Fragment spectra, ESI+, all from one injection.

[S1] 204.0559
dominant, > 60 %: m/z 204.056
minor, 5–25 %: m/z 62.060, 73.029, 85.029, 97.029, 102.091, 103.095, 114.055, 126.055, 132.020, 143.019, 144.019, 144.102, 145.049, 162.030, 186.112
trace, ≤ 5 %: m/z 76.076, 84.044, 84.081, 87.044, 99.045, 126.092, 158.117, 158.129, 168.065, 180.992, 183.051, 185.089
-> By mass alone: 126.092 C7H12NO+, 126.055 C6H8NO2+, 76.076 C3H10NO+, 62.060 C2H8NO+. Observed at 0.4 min.

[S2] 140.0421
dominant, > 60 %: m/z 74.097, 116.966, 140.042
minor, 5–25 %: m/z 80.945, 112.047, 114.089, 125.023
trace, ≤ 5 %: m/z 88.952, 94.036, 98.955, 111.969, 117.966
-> Unassigned. Observed at 1.9 min.

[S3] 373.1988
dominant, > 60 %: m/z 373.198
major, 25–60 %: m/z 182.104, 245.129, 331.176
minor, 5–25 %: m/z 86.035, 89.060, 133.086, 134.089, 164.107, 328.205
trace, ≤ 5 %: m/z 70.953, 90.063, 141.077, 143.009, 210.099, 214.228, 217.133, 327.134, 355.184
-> By mass alone: 164.107 C10H14NO+, 133.086 C6H13O3+, 89.060 C4H9O2+. Commonly read as 133.086 (polyethylene glycol unit), 89.060 (polyethylene glycol unit), though other structures fit. Observed at 2.2 min.

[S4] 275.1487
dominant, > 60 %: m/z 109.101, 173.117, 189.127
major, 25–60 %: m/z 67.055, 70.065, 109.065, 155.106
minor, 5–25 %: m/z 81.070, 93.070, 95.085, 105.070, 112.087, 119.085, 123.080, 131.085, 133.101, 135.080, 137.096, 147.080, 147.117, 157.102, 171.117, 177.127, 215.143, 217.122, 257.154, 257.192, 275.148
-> Neutral losses: C6H12O6 to 95.085. By mass alone: 173.117 C9H17O3+, 157.102 C12H13+, 155.106 C9H15O2+, 137.096 C9H13O+, 123.080 C8H11O+, 112.087 C5H10N3+, 109.101 C8H13+, 109.065 C7H9O+, 95.085 C7H11+, 93.070 C7H9+, 81.070 C6H9+, 70.065 C4H8N+, 67.055 C5H7+. Commonly read as 70.065 (proline immonium), though other structures fit. Observed at 2.9 min.

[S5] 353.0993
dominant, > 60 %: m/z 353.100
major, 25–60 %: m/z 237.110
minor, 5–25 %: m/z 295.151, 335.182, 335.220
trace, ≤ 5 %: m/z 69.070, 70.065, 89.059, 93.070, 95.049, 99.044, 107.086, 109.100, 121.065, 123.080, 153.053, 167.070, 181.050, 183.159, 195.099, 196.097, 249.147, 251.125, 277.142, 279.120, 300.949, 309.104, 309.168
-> The ion is C18H18NaO6+. This ion alone may not settle the call. Observed at 3.5 min.

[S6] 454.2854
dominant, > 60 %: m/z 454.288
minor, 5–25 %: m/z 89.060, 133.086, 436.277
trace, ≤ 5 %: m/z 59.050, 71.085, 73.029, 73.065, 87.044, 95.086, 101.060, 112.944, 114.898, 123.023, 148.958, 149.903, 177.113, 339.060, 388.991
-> By mass alone: 133.086 C6H13O3+, 101.060 C5H9O2+, 95.086 C7H11+, 89.060 C4H9O2+, 87.044 C4H7O2+, 73.065 C4H9O+, 73.029 C3H5O2+, 71.085 C5H11+, 59.050 C3H7O+. Commonly read as 133.086 (polyethylene glycol unit), 89.060 (polyethylene glycol unit), though other structures fit. Observed at 3.7 min.

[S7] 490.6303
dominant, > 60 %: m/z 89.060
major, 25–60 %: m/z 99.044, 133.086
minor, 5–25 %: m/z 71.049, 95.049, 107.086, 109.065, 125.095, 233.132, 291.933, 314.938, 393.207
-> By mass alone: 133.086 C6H13O3+, 109.065 C7H9O+, 107.086 C8H11+, 99.044 C5H7O2+, 95.049 C6H7O+, 89.060 C4H9O2+, 71.049 C4H7O+. Commonly read as 133.086 (polyethylene glycol unit), 89.060 (polyethylene glycol unit), though other structures fit. Observed at 3.8 min.

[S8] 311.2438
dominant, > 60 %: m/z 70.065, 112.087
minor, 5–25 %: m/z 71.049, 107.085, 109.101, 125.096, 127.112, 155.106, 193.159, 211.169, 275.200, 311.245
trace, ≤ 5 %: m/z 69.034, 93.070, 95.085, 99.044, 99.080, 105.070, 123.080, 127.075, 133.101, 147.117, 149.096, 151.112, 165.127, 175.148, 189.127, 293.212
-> Ranked ion formulas (unconfirmed): C16H31N4O2+ 0.47. By mass alone: 112.087 C5H10N3+, 109.101 C8H13+, 107.085 C8H11+, 71.049 C4H7O+, 70.065 C4H8N+. Commonly read as 70.065 (proline immonium), though other structures fit. Observed at 4.0 min.

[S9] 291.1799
dominant, > 60 %: m/z 163.112 [C11H15O+ (C3H12O5 lost)], 273.184
major, 25–60 %: m/z 67.055 [C5H7+], 71.086 [C5H11+], 81.070 [C6H9+], 85.065 [C5H9O+], 93.070 [C7H9+ (C7H18O6 lost)], 95.086 [C7H11+ (C7H16O6 lost)], 99.080 [C6H11O+ (C8H16O5 lost)], 105.070 [C8H9+ (C6H18O6 lost)], 107.085 [C8H11+ (C6H16O6 lost)], 109.065 [C7H9O+ (C7H18O5 lost)], 109.101 [C8H13+ (C6H14O6 lost)], 111.081 [C7H11O+ (C7H16O5 lost)], 119.086 [C9H11+ (C5H16O6 lost)], 121.101, 123.080 [C8H11O+ (C6H16O5 lost)], 131.085 [C10H11+ (C4H16O6 lost)], 133.101 [C10H13+ (C4H14O6 lost)], 135.080 [C9H11O+ (C5H16O5 lost)], 137.096 [C9H13O+ (C5H14O5 lost)], 145.101 [C11H13+ (C3H14O6 lost)], 147.117 [C11H15+ (C3H12O6 lost)], 149.096 [C10H13O+ (C4H14O5 lost)], 151.111 [C10H15O+ (C4H12O5 lost)], 161.096 [C11H13O+ (C3H14O5 lost)], 205.122 [C13H17O2+ (CH10O4 lost)], 245.190
-> The ion is C14H27O6+. This ion alone may not settle the call. Observed at 4.4 min.

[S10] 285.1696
dominant, > 60 %: m/z 81.034 [C5H5O+], 193.122 [C12H17O2+ (C3H8O3 lost)], 211.133 [C12H19O3+ (C3H6O2 lost)]
major, 25–60 %: m/z 83.086 [C6H11+], 85.028 [C4H5O2+], 95.049 [C6H7O+ (C9H18O4 lost)], 119.085 [C9H11+ (C6H14O5 lost)], 147.117 [C11H15+ (C4H10O5 lost)], 157.101 [C12H13+ (C3H12O5 lost)], 175.112 [C12H15O+ (C3H10O4 lost)], 285.167 [C15H25O5+ (precursor)]
minor, 5–25 %: m/z 57.034 [C3H5O+], 67.055 [C5H7+], 79.054 [C6H7+], 81.070 [C6H9+], 83.049 [C5H7O+], 91.054 [C7H7+ (C8H18O5 lost)], 93.070 [C7H9+ (C8H16O5 lost)], 95.085 [C7H11+ (C8H14O5 lost)], 105.070 [C8H9+ (C7H16O5 lost)], 107.085 [C8H11+ (C7H14O5 lost)], 111.080 [C7H11O+ (C8H14O4 lost)], 121.101, 129.070 [C10H9+ (C5H16O5 lost)], 131.085 [C10H11+ (C5H14O5 lost)], 133.101 [C10H13+ (C5H12O5 lost)], 149.096 [C10H13O+ (C5H12O4 lost)], 165.127 [C11H17O+ (C4H8O4 lost)]
-> C15H25O5+; most likely C15H24O5 as [M+H]+. No structure assigned. Observed at 4.4 min.
Possible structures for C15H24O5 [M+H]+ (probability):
O=C(CCCCCCCc1ccco1)OCC(O)CO (in silico), p=11%
CCC=CCC1C(=O)CCC1CC(=O)OCC(O)CO, p=10%
none of these, p=79%

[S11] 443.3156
dominant, > 60 %: m/z 201.127 [C14H17O+], 425.302, 443.316 [C28H43O4+ (precursor)]
major, 25–60 %: m/z 95.085 [C7H11+], 107.085 [C8H11+], 109.101 [C8H13+], 119.085 [C9H11+], 121.101, 133.101 [C10H13+], 145.101 [C11H13+], 159.117 [C12H15+], 161.132 [C12H17+], 205.159 [C14H21O+]
minor, 5–25 %: m/z 81.070 [C6H9+], 93.070 [C7H9+], 105.070 [C8H9+], 125.096 [C8H13O+], 135.117 [C10H15+], 147.117 [C11H15+], 149.096 [C10H13O+], 163.075 [C10H11O2+], 173.132 [C13H17+], 175.148 [C13H19+], 199.148 [C15H19+], 201.164 [C15H21+], 203.144 [C14H19O+], 217.159 [C15H21O+], 219.175 [C15H23O+]
-> C28H43O4+; most likely C28H42O4 as [M+H]+. No structure assigned. Observed at 4.9 min.
Possible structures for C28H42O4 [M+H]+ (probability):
Triptocalline A, CC1=C2CCC3C(C)(CCC4(C)C5CC(C)C(=O)C(O)C5(C)CCC34C)C2CC(O)C1=O, p=23%
none of these, p=77%

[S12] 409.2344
dominant, > 60 %: m/z 81.070 [C6H9+], 93.070 [C7H9+], 95.086 [C7H11+], 99.044 [C5H7O2+], 107.086 [C8H11+], 109.101 [C8H13+], 119.085 [C9H11+], 125.096 [C8H13O+]
major, 25–60 %: m/z 97.101 [C7H13+], 105.070 [C8H9+], 121.101, 123.080 [C8H11O+], 127.112 [C8H15O+], 133.101 [C10H13+], 135.117 [C10H15+], 145.101 [C11H13+], 147.117 [C11H15+], 153.091 [C9H13O2+], 159.117 [C12H15+], 163.112 [C11H15O+], 165.091 [C10H13O2+], 165.128 [C11H17O+], 171.117 [C13H15+], 185.133 [C14H17+], 187.148 [C14H19+], 209.081 [C11H13O4+], 249.146 [C13H22NaO3+ (C11H12O lost)], 391.300
-> Tentative composition C24H34NaO4+. Observed at 5.1 min.
Possible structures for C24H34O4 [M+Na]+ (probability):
Algestone acetonide, CC(=O)C12OC(C)(C)OC1CC1C3CCC4=CC(=O)CCC4(C)C3CCC12C, p=17%
none of these, p=83%

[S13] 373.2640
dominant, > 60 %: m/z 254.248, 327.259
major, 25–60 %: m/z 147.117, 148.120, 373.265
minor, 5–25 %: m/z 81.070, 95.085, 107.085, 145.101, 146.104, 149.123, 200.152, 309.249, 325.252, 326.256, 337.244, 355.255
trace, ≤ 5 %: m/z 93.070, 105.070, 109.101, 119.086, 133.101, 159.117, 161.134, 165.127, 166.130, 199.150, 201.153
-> Neutral losses: CH2O2 to 327.259, CH2O2 + H2O to 309.249. By mass alone: 147.117 C11H15+, 145.101 C11H13+, 107.085 C8H11+, 95.085 C7H11+, 81.070 C6H9+. Observed at 5.5 min.

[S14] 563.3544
dominant, > 60 %: m/z 563.357 [C30H52NaO8+ (precursor)]
major, 25–60 %: m/z 447.273 [C24H40NaO6+ (C6H12O2 lost)]
minor, 5–25 %: m/z 93.070 [C7H9+], 123.042 [C5H8NaO2+], 353.230 [C18H34NaO5+], 363.218 [C21H31O5+], 421.255 [C22H38NaO6+ (C8H14O2 lost)], 505.315
trace, ≤ 5 %: m/z 55.055 [C4H7+], 69.034 [C4H5O+], 70.023, 81.070 [C6H9+], 83.049 [C5H7O+], 95.086 [C7H11+], 107.086 [C8H11+], 121.102, 125.096 [C8H13O+], 193.119 [C10H18NaO2+], 218.767, 237.763, 277.178, 279.156 [C14H24NaO4+], 337.198 [C17H30NaO5+], 347.218 [C19H32NaO4+], 351.216 [C20H31O5+], 361.238 [C22H33O4+], 405.263 [C24H37O5+ (C6H15NaO3 lost)], 545.349
-> Tentative composition C30H52NaO8+. Observed at 5.6 min.

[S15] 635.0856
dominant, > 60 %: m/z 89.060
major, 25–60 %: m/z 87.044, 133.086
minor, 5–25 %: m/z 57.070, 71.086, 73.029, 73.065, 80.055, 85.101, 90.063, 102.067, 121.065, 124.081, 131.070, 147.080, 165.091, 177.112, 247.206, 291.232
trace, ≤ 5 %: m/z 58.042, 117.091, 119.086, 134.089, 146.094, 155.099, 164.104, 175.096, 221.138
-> Ranked ion formulas (unconfirmed): C25H24NaO18+ 0.46; C20H28O21P+ 0.27; C27H23O18+ 0.26. By mass alone: 133.086 C6H13O3+, 131.070 C6H11O3+, 121.065 C8H9O+, 89.060 C4H9O2+, 87.044 C4H7O2+, 85.101 C6H13+, 73.065 C4H9O+, 73.029 C3H5O2+, 71.086 C5H11+, 57.070 C4H9+. Commonly read as 133.086 (polyethylene glycol unit), 89.060 (polyethylene glycol unit), though other structures fit. Observed at 6.5 min.

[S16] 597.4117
dominant, > 60 %: m/z 99.042 [C3H8NaO2+]
major, 25–60 %: m/z 89.060, 133.086
minor, 5–25 %: m/z 57.070 [C4H9+], 71.086 [C5H11+], 85.101 [C6H13+], 177.112, 597.411 [C35H58NaO6+ (precursor)]
trace, ≤ 5 %: m/z 87.044
-> Tentative composition C35H58NaO6+. This ion alone may not settle the call. Observed at 7.4 min.

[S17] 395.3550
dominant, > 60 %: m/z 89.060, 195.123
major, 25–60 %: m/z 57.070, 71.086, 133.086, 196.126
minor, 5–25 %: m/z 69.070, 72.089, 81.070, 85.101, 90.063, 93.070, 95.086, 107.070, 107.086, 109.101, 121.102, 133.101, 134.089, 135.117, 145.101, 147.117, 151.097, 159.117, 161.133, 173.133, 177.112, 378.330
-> Neutral losses: NH3 to 378.330. By mass alone: 173.133 C13H17+, 159.117 C12H15+, 151.097 C6H15O4+, 147.117 C11H15+, 145.101 C11H13+, 135.117 C10H15+, 133.101 C10H13+, 133.086 C6H13O3+, 109.101 C8H13+, 107.086 C8H11+, 107.070 C4H11O3+, 95.086 C7H11+, 93.070 C7H9+, 89.060 C4H9O2+, 85.101 C6H13+, 81.070 C6H9+, 71.086 C5H11+, 69.070 C5H9+, 57.070 C4H9+. Commonly read as 133.086 (polyethylene glycol unit), 89.060 (polyethylene glycol unit), though other structures fit. Observed at 7.5 min.

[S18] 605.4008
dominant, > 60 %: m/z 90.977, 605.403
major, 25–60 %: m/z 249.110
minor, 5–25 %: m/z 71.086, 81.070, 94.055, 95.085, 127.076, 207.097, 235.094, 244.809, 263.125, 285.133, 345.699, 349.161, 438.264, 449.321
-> By mass alone: 95.085 C7H11+, 81.070 C6H9+, 71.086 C5H11+. Observed at 8.6 min.

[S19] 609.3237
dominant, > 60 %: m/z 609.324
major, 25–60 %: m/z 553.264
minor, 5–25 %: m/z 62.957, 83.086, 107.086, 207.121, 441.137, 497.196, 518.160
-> By mass alone: 107.086 C8H11+, 83.086 C6H11+. Observed at 8.6 min.

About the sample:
Source given for the study: environmental samples
Instrument: Q Exactive
Study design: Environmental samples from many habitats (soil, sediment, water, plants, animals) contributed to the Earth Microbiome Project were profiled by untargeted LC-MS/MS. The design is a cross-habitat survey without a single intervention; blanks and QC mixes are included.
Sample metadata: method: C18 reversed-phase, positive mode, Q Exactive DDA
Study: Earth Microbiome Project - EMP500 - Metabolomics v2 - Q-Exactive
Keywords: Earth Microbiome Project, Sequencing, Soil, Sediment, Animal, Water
